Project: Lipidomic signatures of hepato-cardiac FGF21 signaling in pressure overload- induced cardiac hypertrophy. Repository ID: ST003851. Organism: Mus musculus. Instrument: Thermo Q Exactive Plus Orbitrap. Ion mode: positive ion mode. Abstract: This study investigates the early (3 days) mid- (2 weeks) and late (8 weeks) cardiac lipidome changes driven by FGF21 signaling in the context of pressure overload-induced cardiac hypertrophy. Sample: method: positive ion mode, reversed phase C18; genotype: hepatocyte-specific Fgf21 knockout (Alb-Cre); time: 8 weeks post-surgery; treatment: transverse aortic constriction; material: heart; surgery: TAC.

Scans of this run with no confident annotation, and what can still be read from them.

Scan(title=1, precursor=237.1961, rtSeconds=183, collisionEnergy=40, mass=[70.0660, 94.0658, 111.0558, 122.0968, 123.0921, 177.1022, 177.1387, 179.1176, 195.1129, 208.1451], y=[30, 29, 39, 19, 42, 20, 31, 23, 100, 18], assignment=["C4H8N+", "C6H8N+", "C5H7N2O+", "", "C7H11N2+", "", "C11H17N2+ (C3H8O lost)", "", "", ""])
Result: Ion formula probably C14H25N2O+. Another ion of the same compound would help confirm this. Estimated probability 0.80. The spectrum may be mixed.

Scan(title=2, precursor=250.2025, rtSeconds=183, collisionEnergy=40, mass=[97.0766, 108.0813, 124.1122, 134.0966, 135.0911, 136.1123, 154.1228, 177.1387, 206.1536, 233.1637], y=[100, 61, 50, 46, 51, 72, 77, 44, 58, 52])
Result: Low-mass fragments fit 97.0766 C5H9N2+. Formula candidates: C13H24N5+ (score 0.10, explains 72%). The spectrum may be mixed.

Scan(title=3, precursor=368.4252, precursorCharge="1+", rtSeconds=183, collisionEnergy=40, mass=[57.0709, 58.0661, 60.0818, 71.0863, 84.0815, 85.1018, 102.0919, 118.0864, 311.2938, 368.4250], y=[6, 2, 18, 2, 2, 1, 6, 1, 5, 100], assignment=["C4H9+", "C3H8N+", "C3H10N+", "C5H11+", "", "C6H13+", "", "", "", "C25H54N+ (precursor)"])
Result: [M]+ of C25H54N; a weak lead is docosyl(trimethyl)azanium, CCCCCCCCCCCCCCCCCCCCCC[N+](C)(C)C or something close to it. Estimated probability 0.51.
Candidates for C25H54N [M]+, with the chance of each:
docosyl(trimethyl)azanium, CCCCCCCCCCCCCCCCCCCCCC[N+](C)(C)C 0.49
not listed 0.51
